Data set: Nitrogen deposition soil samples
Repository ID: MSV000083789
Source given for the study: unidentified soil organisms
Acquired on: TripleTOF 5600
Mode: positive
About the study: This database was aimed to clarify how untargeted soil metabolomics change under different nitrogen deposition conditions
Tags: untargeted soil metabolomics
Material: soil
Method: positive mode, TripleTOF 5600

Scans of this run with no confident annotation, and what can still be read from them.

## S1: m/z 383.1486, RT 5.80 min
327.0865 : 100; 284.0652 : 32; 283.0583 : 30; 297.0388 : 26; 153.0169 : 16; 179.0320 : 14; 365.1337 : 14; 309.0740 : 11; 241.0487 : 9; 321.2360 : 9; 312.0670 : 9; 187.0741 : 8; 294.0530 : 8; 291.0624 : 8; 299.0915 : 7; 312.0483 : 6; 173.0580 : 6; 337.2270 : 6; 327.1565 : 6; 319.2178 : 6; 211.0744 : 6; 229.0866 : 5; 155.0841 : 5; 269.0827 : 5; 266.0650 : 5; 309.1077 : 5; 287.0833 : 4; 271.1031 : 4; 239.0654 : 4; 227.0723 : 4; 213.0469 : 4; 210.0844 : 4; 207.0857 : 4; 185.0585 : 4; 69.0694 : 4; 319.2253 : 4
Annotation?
C22H23O6+; most likely C22H22O6 as [M+H]+. No structure assigned.
Candidates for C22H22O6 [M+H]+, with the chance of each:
- 9% COc1c(O)cc(-c2coc3cc(O)cc(OC)c3c2=O)cc1CC=C(C)C
- 5% Piscerythrinetin, COc1cc(-c2coc3cc(O)cc(O)c3c2=O)cc(CC=C(C)C)c1OC
- 86% other
Peaks:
- 153.0169 C7H5O4+
- 155.0841 C12H11+
- 173.0580 C11H9O2+
- 179.0320 C9H7O4+
- 187.0741 C12H11O2+ loss of C10H12O4
- 211.0744 C14H11O2+ loss of C8H12O4
- 229.0866 C14H13O3+ loss of C8H10O3
- 241.0487 C14H9O4+ loss of C8H14O2
- 269.0827 C16H13O4+ loss of C6H10O2
- 283.0583 C16H11O5+ loss of C6H12O
- 297.0388 C16H9O6+ loss of C6H14
- 299.0915 C17H15O5+ loss of C5H8O
- 309.0740 C18H13O5+ loss of C4H10O
- 327.0865 C18H15O6+ loss of C4H8
- 327.1565 C20H23O4+ loss of C2O2

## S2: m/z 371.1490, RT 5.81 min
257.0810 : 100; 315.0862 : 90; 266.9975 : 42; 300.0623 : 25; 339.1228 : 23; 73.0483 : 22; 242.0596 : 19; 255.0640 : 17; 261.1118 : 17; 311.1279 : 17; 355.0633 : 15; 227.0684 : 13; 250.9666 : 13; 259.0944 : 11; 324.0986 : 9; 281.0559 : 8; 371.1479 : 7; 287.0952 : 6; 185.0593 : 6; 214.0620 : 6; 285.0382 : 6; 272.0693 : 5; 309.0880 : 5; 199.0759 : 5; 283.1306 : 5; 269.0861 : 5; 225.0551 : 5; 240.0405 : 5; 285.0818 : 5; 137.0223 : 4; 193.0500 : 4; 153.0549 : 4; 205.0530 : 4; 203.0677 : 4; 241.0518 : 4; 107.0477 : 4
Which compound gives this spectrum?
C21H23O6+; most likely C21H22O6 as [M+H]+. No structure assigned.
Peaks:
- 137.0223 C7H5O3+
- 153.0549 C8H9O3+
- 185.0593 C12H9O2+ loss of C9H14O4
- 193.0500 C10H9O4+ loss of C11H14O2
- 199.0759 C13H11O2+ loss of C8H12O4
- 225.0551 C14H9O3+ loss of C7H14O3
- 227.0684 C14H11O3+ loss of C7H12O3
- 255.0640 C15H11O4+ loss of C6H12O2
- 257.0810 C15H13O4+ loss of C6H10O2
- 259.0944 C15H15O4+ loss of C6H8O2
- 261.1118 C15H17O4+ loss of C6H6O2
- 283.1306 C18H19O3+ loss of C3H4O3
- 285.0382 C15H9O6+ loss of C6H14
- 311.1279 C19H19O4+ loss of C2H4O2
- 315.0862 C17H15O6+ loss of C4H8
- 339.1228 C20H19O5+ loss of CH4O
- 371.1479 precursor

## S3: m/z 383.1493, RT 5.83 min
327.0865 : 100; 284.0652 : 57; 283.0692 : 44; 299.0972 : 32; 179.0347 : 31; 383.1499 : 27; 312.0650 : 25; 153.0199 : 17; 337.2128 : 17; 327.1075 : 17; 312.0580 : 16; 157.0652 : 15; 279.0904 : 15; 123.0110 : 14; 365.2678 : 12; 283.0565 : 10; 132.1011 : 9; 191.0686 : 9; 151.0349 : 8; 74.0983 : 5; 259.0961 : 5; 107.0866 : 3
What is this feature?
C22H23O6+; most likely C22H22O6 as [M+H]+. No structure assigned.
Candidates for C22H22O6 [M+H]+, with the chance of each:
- 7% COc1c(O)cc(-c2coc3cc(O)cc(OC)c3c2=O)cc1CC=C(C)C
- 4% Piscerythrinetin, COc1cc(-c2coc3cc(O)cc(O)c3c2=O)cc(CC=C(C)C)c1OC
- 89% other
Peaks:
- 157.0652 C11H9O+
- 179.0347 C9H7O4+
- 191.0686 C11H11O3+ loss of C11H12O3
- 259.0961 C15H15O4+ loss of C7H8O2
- 327.0865 C18H15O6+ loss of C4H8
- 383.1499 precursor

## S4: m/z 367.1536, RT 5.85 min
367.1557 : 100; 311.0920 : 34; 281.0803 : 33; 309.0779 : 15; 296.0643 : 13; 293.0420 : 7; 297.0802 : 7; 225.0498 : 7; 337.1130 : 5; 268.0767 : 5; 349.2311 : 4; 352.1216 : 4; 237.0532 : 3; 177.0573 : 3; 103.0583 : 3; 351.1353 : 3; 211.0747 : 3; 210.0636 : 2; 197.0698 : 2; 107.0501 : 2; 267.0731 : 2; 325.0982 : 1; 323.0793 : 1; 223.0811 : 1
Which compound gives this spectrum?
Ion formula probably C22H23O5+. This scan alone may not settle the call.
Candidates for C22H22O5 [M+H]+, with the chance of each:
- 9% COc1c(-c2ccc(C)cc2)oc2cc(O)c(CC=C(C)C)c(O)c2c1=O
- 6% COc1cc2occ(-c3ccc(O)cc3)c(=O)c2c(OC)c1CC=C(C)C
- 4% COc1cc2c(=O)c(-c3ccc(O)cc3)coc2c(OC)c1CC=C(C)C
- 81% other
Peaks:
- 107.0501 C7H7O+
- 211.0747 C14H11O2+ loss of C8H12O3
- 237.0532 C15H9O3+ loss of C7H14O2
- 281.0803 C17H13O4+ loss of C5H10O
- 309.0779 C18H13O5+ loss of C4H10
- 311.0920 C18H15O5+ loss of C4H8
- 367.1557 precursor

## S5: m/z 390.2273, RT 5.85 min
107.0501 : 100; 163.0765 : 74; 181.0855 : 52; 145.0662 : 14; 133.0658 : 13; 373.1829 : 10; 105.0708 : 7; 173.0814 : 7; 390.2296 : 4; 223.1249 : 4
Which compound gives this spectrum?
C22H32NO5+; most likely C22H28O5 as [M+NH4]+. No structure assigned.
Candidates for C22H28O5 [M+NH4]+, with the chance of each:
- 16% CC(C)OCC(O)COc1ccc(Cc2ccc(OCC3CO3)cc2)cc1 (in silico)
- 84% other
Peaks:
- 105.0708 C8H9+
- 107.0501 C7H7O+
- 133.0658 C9H9O+
- 145.0662 C10H9O+
- 163.0765 C10H11O2+
- 173.0814 C8H13O4+
- 181.0855 C10H13O3+
- 390.2296 precursor

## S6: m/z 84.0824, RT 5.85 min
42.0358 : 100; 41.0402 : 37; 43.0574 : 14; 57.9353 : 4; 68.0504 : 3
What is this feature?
Losses from the precursor: C3H6 to 42.0358. Fragments with one fitting formula: 41.0402 C3H5+. No formula scored well. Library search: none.

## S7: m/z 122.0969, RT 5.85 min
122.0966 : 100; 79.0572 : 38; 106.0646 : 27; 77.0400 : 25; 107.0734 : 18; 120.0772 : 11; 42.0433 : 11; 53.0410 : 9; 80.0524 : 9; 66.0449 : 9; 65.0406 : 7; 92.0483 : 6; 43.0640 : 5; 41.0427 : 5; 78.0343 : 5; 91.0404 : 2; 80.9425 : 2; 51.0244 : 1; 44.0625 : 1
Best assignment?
Composition C8H12N+; not identified further. This scan alone may not settle the call.

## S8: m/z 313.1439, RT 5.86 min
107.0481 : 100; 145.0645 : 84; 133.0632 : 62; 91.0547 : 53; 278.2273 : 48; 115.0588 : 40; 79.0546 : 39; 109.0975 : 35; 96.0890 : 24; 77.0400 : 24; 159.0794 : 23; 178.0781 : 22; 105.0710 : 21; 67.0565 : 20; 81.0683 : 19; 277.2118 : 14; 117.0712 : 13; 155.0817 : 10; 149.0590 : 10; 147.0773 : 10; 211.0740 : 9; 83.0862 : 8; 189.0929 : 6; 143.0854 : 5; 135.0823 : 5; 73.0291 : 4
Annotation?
C19H21O4+; most likely C19H20O4 as [M+H]+. No structure assigned.
Candidates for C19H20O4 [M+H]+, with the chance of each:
- 9% c1ccc(OCC2CO2)c(Cc2ccccc2OCC2CO2)c1
- 9% c1cc(OCC2CO2)ccc1Cc1ccc(OCC2CO2)cc1
- 82% other
Peaks:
- 77.0400 C6H5+
- 79.0546 C6H7+
- 81.0683 C6H9+
- 83.0862 C6H11+
- 91.0547 C7H7+
- 105.0710 C8H9+
- 107.0481 C7H7O+
- 117.0712 C9H9+ loss of C10H12O4
- 133.0632 C9H9O+ loss of C10H12O3
- 143.0854 C11H11+ loss of C8H10O4
- 145.0645 C10H9O+ loss of C9H12O3
- 149.0590 C9H9O2+ loss of C10H12O2
- 159.0794 C11H11O+ loss of C8H10O3
- 211.0740 C14H11O2+ loss of C5H10O2

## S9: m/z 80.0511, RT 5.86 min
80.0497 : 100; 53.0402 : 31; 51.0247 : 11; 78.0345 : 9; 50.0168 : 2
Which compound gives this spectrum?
Composition C5H6N+; not identified further.

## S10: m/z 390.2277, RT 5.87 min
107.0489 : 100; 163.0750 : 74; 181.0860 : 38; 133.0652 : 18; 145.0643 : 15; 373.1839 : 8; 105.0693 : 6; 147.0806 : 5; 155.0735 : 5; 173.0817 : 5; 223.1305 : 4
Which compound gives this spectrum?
C22H32NO5+; most likely C22H28O5 as [M+NH4]+. No structure assigned.
Candidates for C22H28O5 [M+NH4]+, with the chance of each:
- 16% CC(C)OCC(O)COc1ccc(Cc2ccc(OCC3CO3)cc2)cc1 (in silico)
- 84% other
Peaks:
- 105.0693 C8H9+
- 107.0489 C7H7O+
- 133.0652 C9H9O+
- 145.0643 C10H9O+
- 147.0806 C10H11O+
- 163.0750 C10H11O2+
- 173.0817 C8H13O4+
- 181.0860 C10H13O3+

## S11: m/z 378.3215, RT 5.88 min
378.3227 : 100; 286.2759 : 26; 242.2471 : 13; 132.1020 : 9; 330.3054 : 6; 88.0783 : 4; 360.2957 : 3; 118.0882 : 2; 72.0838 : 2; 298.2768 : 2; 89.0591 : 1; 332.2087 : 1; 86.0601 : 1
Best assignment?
C20H44NO5+; most likely C20H44NO5 as [M]+. No structure assigned.
Candidates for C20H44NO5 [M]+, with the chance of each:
- 16% CCCCCCCCCCCC[N+](CCO)(CC(O)CO)CC(O)CO (in silico)
- 84% other
Peaks:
- 132.1020 C6H14NO2+
- 242.2471 C15H32NO+ loss of C5H12O4
- 286.2759 C17H36NO2+ loss of C3H8O3
- 298.2768 C18H36NO2+ loss of C2H8O3
- 378.3227 precursor

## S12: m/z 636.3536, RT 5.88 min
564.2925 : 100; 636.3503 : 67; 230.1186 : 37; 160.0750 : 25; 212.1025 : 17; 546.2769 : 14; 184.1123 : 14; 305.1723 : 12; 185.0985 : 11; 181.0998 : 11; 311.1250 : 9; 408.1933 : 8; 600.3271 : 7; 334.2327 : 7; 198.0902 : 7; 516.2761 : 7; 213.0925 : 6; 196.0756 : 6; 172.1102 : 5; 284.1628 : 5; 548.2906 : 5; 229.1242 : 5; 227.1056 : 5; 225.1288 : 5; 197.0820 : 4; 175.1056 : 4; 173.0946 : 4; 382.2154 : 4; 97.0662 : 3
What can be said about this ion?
Candidate ion formulas, none certain: C37H50NO8+ (score 0.15, explains 95%). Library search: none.

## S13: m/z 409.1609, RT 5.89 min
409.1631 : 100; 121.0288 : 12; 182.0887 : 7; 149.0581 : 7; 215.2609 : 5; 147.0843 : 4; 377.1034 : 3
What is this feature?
Composition C22H26NaO6+; not identified further. This ion alone may not settle the call.

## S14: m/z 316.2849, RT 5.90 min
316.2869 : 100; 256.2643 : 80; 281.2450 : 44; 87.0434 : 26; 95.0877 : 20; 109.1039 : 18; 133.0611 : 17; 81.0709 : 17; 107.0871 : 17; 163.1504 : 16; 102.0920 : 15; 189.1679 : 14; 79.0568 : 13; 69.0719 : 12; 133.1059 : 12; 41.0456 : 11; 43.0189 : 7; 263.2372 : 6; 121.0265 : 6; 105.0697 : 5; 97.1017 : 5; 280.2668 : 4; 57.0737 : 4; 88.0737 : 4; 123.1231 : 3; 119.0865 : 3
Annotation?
Ion formula probably C18H38NO3+.
Peaks:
- 43.0189 C2H3O+
- 81.0709 C6H9+
- 87.0434 C4H7O2+
- 97.1017 C7H13+
- 102.0920 C5H12NO+
- 105.0697 C8H9+
- 256.2643 C16H34NO+ loss of C2H4O2
- 263.2372 C18H31O+ loss of 2 H2O + NH3
- 281.2450 C18H33O2+ loss of H2O + NH3
- 316.2869 precursor

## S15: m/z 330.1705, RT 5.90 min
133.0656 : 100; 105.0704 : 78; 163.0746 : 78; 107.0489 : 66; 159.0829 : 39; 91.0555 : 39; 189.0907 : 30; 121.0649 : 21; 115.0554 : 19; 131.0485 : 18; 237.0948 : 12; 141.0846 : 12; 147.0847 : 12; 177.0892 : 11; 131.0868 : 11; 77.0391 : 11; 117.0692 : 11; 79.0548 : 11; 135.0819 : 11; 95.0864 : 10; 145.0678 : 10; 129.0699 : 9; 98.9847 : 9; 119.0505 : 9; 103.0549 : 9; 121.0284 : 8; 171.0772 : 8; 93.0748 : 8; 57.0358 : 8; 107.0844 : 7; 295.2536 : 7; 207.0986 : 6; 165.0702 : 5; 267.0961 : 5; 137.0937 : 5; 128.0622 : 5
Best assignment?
[M+NH4]+ of C19H20O4; a weak lead is c1cc(OCC2CO2)ccc1Cc1ccc(OCC2CO2)cc1 or something close to it. Class: Benzene and substituted derivatives.
Candidates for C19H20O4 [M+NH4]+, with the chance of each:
- 30% c1cc(OCC2CO2)ccc1Cc1ccc(OCC2CO2)cc1
- 12% c1ccc(OCC2CO2)c(Cc2ccccc2OCC2CO2)c1
- 7% c1ccc(OCC2CO2)c(Cc2ccc(OCC3CO3)cc2)c1
- 51% other
Peaks:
- 77.0391 C6H5+
- 79.0548 C6H7+
- 91.0555 C7H7+
- 95.0864 C7H11+
- 103.0549 C8H7+
- 105.0704 C8H9+
- 107.0489 C7H7O+
- 107.0844 C8H11+
- 115.0554 C9H7+
- 117.0692 C9H9+
- 119.0505 C8H7O+
- 121.0284 C7H5O2+
- 121.0649 C8H9O+
- 129.0699 C10H9+
- 131.0485 C9H7O+ loss of C10H17NO3
- 131.0868 C10H11+ loss of C9H13NO4
- 133.0656 C9H9O+ loss of C10H15NO3
- 135.0819 C9H11O+ loss of C10H13NO3
- 163.0746 C10H11O2+ loss of C9H13NO2
- 165.0702 C13H9+ loss of C6H15NO4
- 177.0892 C11H13O2+ loss of C8H11NO2
- 189.0907 C12H13O2+ loss of C7H11NO2

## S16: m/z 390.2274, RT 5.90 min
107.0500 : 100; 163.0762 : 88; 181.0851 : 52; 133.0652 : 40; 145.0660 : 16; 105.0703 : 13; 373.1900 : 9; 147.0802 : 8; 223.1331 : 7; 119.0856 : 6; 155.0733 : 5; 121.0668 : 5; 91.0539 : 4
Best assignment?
C22H32NO5+; most likely C22H28O5 as [M+NH4]+. No structure assigned. Class: Benzene and substituted derivatives.
Candidates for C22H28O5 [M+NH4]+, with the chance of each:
- 16% CC(C)OCC(O)COc1ccc(Cc2ccc(OCC3CO3)cc2)cc1 (in silico)
- 84% other
Peaks:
- 91.0539 C7H7+
- 105.0703 C8H9+
- 107.0500 C7H7O+
- 119.0856 C9H11+
- 133.0652 C9H9O+
- 145.0660 C10H9O+
- 147.0802 C10H11O+
- 163.0762 C10H11O2+
- 181.0851 C10H13O3+
- 223.1331 C13H19O3+ loss of C9H13NO2
